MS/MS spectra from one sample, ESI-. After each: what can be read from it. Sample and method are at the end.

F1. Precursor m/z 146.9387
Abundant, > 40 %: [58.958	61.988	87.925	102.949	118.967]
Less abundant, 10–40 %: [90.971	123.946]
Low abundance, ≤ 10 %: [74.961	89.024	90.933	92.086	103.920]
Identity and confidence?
Likely inorganic or metal-containing ion. Observed at 533 s. Collision energy 40.

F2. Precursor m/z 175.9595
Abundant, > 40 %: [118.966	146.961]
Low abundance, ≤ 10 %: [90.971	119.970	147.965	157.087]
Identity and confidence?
Likely inorganic or metal-containing ion. Observed at 528 s. Collision energy 40.

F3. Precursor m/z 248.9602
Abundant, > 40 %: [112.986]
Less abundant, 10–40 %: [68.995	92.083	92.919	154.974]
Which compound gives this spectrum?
Likely inorganic or metal-containing ion. Observed at 522 s. Collision energy 40.

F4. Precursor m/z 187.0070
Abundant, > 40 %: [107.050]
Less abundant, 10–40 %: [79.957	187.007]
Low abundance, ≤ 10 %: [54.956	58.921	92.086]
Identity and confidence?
[M-H]- of C7H8O4S; a weak lead is p-Cresol sulfate, Cc1ccc(OS(=O)(=O)O)cc1 or something close to it. Observed at 530 s. Collision energy 40.
Peaks:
107.050 C7H7O-
187.007 C7H7O4S- precursor
Ranked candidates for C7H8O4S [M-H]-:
48% p-Cresol sulfate, Cc1ccc(OS(=O)(=O)O)cc1
9% o-cresol sulfate, Cc1ccccc1OS(=O)(=O)O
5% (3-methylphenyl) hydrogen sulfate, Cc1cccc(OS(=O)(=O)O)c1
38% something else

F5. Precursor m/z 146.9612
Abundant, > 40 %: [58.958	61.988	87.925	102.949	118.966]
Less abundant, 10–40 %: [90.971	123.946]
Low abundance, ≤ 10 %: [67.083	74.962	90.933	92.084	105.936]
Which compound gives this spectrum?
Likely inorganic or metal-containing ion. The spectrum may be mixed. Observed at 524 s. Collision energy 40.

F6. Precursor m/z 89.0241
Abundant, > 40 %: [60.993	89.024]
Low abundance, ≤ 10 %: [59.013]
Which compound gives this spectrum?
Best ion formula, uncertain: C3H5O3-. The spectrum may be mixed. Observed at 523 s. Collision energy 40.
Peaks:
59.013 C2H3O2-
60.993 CHO3-
89.024 C3H5O3- precursor
Ranked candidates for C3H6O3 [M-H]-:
24% monoethyl carbonate, CCOC(=O)O
5% oxetane-2,2-diol, OC1(O)CCO1
4% 3-hydroxypropionic acid, O=C(O)CCO
4% prop-2-ene-1,1,1-triol, C=CC(O)(O)O
63% something else

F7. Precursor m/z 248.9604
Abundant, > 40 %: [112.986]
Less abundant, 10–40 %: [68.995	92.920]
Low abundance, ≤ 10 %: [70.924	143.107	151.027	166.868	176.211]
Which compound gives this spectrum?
Likely inorganic or metal-containing ion. Observed at 533 s. Collision energy 40.

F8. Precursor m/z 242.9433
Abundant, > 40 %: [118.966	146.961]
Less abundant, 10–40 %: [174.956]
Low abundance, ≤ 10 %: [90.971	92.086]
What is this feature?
Likely inorganic or metal-containing ion. This scan alone may not settle the call. Observed at 528 s. Collision energy 40.

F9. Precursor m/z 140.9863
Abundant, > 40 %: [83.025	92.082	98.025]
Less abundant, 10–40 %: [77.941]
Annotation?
Best ion formula, uncertain: C2H5O5S-. Some main peaks are unassigned, so the spectrum may be mixed. Observed at 523 s. Collision energy 40.

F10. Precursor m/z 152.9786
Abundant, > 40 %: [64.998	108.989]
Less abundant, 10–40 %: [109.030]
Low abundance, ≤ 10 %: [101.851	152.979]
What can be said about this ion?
Likely inorganic or metal-containing ion. This scan alone may not settle the call. Observed at 529 s. Collision energy 40.

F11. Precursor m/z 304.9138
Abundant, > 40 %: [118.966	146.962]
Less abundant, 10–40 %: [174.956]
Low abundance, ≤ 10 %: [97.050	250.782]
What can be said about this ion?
Likely inorganic or metal-containing ion. This scan alone may not settle the call. Observed at 524 s. Collision energy 40.

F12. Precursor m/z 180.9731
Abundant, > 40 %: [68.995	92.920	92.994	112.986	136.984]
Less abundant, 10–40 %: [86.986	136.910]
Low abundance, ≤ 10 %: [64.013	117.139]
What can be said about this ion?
[M-H+HCOONa]- of C2HF3O2, probably Trifluoroacetic acid, O=C(O)C(F)(F)F. Another ion of the same compound would help confirm this. Observed at 531 s. Collision energy 40.
Peaks:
68.995 CF3-
86.986 CHFNaO2-
112.986 C2F3O2-
136.984 C2HF3NaO2-

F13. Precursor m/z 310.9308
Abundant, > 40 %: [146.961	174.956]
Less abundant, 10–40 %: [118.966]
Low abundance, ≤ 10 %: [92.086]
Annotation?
Likely inorganic or metal-containing ion. This scan alone may not settle the call. Observed at 522 s. Collision energy 40.

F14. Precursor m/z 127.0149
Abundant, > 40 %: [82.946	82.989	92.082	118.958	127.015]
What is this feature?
Likely inorganic or metal-containing ion. This scan alone may not settle the call. The spectrum may be mixed. Observed at 524 s. Collision energy 40.

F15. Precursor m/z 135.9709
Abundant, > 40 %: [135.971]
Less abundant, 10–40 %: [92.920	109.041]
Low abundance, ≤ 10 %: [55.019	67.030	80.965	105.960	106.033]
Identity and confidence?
Ion C2H2NO4S-, likely [M-H]- of C2H3NO4S; structure open. Observed at 522 s. Collision energy 40.

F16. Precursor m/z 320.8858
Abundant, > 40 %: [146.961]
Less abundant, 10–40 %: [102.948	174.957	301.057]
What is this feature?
Likely inorganic or metal-containing ion. Observed at 527 s. Collision energy 40.

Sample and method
Organism: Canis lupus familiaris
Mass spectrometer: Thermo Q Exactive Orbitrap
Study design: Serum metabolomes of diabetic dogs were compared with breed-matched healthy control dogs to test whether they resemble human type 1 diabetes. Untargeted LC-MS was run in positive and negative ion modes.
Material: serum
Sample: chromatography: Reversed phase; ACE Excel 2 C18-PFP (100 x 2.1mm, 2um)
Data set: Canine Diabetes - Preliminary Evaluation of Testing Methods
